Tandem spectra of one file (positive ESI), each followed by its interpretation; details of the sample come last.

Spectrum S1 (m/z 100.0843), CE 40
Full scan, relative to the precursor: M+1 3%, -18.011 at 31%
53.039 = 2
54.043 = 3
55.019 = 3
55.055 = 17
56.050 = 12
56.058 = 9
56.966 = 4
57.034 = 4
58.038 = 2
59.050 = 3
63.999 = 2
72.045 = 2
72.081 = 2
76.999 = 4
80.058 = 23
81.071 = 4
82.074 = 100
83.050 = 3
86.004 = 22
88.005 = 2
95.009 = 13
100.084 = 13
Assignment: Neutral losses: H2O to 82.074. Tentative composition C6H11O+. The selected precursor is its M+1 isotope peak. It comes off at 1.1 min.

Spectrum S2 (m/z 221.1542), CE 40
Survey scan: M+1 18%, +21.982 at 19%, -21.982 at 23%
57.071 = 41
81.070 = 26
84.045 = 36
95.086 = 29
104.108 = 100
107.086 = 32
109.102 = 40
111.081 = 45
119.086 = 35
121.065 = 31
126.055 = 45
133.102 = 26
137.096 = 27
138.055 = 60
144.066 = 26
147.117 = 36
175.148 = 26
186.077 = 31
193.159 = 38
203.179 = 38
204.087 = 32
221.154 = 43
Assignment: Neutral losses: CO to 193.159, CH2O2 to 175.148. Fragment formulas: 111.081 C7H11O+, 57.071 C4H9+. Tentative composition C14H21O2+. It comes off at 1.0 min.

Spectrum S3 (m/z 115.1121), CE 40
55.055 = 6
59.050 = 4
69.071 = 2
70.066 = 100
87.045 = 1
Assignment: Fragments with one fitting formula: 70.066 C4H8N+, 55.055 C4H7+. The spectrum may be mixed. It comes off at 1.1 min.

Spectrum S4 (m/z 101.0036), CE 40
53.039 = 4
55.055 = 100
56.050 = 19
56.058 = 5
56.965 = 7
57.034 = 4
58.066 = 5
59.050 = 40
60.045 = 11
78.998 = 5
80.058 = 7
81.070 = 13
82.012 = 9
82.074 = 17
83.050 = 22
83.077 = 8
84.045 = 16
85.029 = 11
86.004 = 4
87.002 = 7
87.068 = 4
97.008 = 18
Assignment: Not annotated. The spectrum may be mixed. It comes off at 1.1 min.

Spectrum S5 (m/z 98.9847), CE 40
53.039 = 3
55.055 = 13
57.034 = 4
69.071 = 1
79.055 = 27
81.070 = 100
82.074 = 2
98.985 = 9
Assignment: Unassigned. The spectrum may be mixed. It comes off at 1.1 min.

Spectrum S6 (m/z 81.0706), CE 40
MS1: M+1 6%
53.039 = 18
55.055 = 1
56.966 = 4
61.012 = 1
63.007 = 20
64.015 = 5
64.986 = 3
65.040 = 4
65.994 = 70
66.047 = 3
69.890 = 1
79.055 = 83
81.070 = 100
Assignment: Neutral losses: C2H4 to 53.039. Fragments with one fitting formula: 79.055 C6H7+, 53.039 C4H5+. It comes off at 1.2 min.

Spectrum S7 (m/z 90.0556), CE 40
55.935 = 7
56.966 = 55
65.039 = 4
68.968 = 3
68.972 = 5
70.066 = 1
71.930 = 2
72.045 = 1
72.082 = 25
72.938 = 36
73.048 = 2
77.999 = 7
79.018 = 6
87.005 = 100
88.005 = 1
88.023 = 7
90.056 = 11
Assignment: Ion formula C3H8NO2+; adduct and structure open. Much of the strong signal is not assigned to this ion. The spectrum may be mixed. It comes off at 1.1 min.

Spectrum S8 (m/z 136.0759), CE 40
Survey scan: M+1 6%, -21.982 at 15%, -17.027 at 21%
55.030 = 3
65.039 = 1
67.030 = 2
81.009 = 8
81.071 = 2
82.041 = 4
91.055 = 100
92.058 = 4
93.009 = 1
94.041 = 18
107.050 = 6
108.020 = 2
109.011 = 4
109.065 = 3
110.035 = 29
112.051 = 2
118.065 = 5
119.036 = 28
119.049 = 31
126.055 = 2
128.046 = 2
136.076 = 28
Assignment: Neutral losses: NH3 to 119.049, CH3NO to 91.055. Ion formula C8H10NO+; adduct and structure open. This scan alone may not settle the call. It comes off at 1.2 min.

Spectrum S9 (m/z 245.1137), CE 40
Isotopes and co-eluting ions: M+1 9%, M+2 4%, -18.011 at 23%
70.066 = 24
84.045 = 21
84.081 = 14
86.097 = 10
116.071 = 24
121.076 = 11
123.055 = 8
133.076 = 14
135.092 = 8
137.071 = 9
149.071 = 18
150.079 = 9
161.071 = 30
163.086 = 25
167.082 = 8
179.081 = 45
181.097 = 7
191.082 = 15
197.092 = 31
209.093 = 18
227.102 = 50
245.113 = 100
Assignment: Neutral losses: 2 H2O to 209.093, 3 H2O to 191.082, CH2O2 + H2O to 181.097, C5H7NO3 to 116.071. Fragments with one fitting formula: 116.071 C5H10NO2+, 84.045 C4H6NO+, 70.066 C4H8N+. It comes off at 1.2 min.

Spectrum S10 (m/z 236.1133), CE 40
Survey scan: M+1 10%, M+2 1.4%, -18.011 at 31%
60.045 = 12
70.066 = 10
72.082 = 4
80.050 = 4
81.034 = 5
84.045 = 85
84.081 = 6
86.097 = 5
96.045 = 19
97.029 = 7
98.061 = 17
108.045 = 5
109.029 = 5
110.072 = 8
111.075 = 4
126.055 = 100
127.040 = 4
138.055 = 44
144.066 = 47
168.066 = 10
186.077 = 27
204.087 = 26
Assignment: Neutral losses: CH4O to 204.087. Peaks explained: 126.055 C6H8NO2+, 84.045 C4H6NO+. Likely Methyl 2-acetamido-2-deoxy-glucopyranoside, COC1OC(CO)C(O)C(O)C1NC(C)=O or a close isomer (C9H17NO6, [M+H]+). Class: Organooxygen compounds. It comes off at 1.2 min.
Possible structures for C9H17NO6 [M+H]+ (probability): Methyl 2-acetamido-2-deoxy-glucopyranoside, COC1OC(CO)C(O)C(O)C1NC(C)=O, p=0.29 | COC1OC(CO)C(O)C(NC(C)=O)C1O, p=0.04 | COC1OC(C(O)CO)C(O)C1NC(C)=O, p=0.03 | none of these, p=0.64

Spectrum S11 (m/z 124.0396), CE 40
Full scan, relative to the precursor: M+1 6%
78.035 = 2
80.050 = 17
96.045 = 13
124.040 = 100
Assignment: Neutral losses: CO to 96.045, CO2 to 80.050, CH2O2 to 78.035. Main product ions: 96.045 C5H6NO+, 80.050 C5H6N+, 78.035 C5H4N+. [M+H]+ of C6H5NO2; a weak lead is nicotinic acid, O=C(O)c1cccnc1 or something close to it. Class: Pyridines and derivatives. It comes off at 1.2 min.
Possible structures for C6H5NO2 [M+H]+ (probability): nicotinic acid, O=C(O)c1cccnc1, p=0.43 | none of these, p=0.57

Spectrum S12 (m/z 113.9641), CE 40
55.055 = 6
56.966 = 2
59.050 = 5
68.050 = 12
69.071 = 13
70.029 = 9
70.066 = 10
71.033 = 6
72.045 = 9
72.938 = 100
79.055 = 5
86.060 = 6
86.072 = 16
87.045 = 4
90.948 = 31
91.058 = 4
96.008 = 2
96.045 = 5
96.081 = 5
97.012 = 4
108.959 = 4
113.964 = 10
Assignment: Probably not a sample metabolite as such: iron adduct ion, FeC2H4NO+. This scan alone may not settle the call. The spectrum may be mixed. It comes off at 1.0 min.

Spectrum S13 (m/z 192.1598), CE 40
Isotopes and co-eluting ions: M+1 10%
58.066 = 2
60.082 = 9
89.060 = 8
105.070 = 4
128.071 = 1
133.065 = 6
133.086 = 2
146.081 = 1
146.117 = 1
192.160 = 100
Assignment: Neutral losses: C3H9N to 133.086. Peaks explained: 146.117 C7H16NO2+, 133.086 C6H13O3+, 105.070 C8H9+, 89.060 C4H9O2+, 60.082 C3H10N+, 58.066 C3H8N+. [M]+ of C9H22NO3; best candidate, uncertain: 2-[2-(2-hydroxyethoxy)ethoxy]ethyl-trimethylazanium, C[N+](C)(C)CCOCCOCCO. Class: Organonitrogen compounds. It comes off at 0.9 min.
Possible structures for C9H22NO3 [M]+ (probability): 2-[2-(2-hydroxyethoxy)ethoxy]ethyl-trimethylazanium, C[N+](C)(C)CCOCCOCCO, p=0.69 | none of these, p=0.31

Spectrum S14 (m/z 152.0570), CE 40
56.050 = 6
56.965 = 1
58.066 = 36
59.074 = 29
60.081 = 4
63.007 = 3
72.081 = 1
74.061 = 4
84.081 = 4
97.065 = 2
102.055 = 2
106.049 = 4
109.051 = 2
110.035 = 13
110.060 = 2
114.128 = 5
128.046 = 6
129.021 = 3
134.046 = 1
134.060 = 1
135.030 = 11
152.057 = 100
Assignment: Assigned ions: 135.030 C5H3N4O+, 110.035 C4H4N3O+. Ion formula C5H6N5O+; adduct and structure open. The spectrum may be mixed. It comes off at 1.0 min.

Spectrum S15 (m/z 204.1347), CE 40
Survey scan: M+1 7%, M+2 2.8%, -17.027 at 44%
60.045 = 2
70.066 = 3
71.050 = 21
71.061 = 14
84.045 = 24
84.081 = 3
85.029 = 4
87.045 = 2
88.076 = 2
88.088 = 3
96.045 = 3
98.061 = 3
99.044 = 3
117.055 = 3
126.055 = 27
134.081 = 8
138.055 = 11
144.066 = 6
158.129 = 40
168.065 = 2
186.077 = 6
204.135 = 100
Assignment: Neutral losses: CH2O2 to 158.129. Main product ions: 158.129 C7H16N3O+, 126.055 C6H8NO2+. Ion C8H18N3O3+, likely [M+H]+ of C8H17N3O3; structure open. It comes off at 1.2 min.
Possible structures for C8H17N3O3 [M+H]+ (probability): CN=C(NC)NCCCC(O)C(=O)O (in silico), p=0.15 | none of these, p=0.85

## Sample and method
Sample origin: Mus musculus
Mass spectrometer: ABI Sciex 5600 TripleTOF
Treatment: ovariectomy plus saline injection
Material: Feces
Sample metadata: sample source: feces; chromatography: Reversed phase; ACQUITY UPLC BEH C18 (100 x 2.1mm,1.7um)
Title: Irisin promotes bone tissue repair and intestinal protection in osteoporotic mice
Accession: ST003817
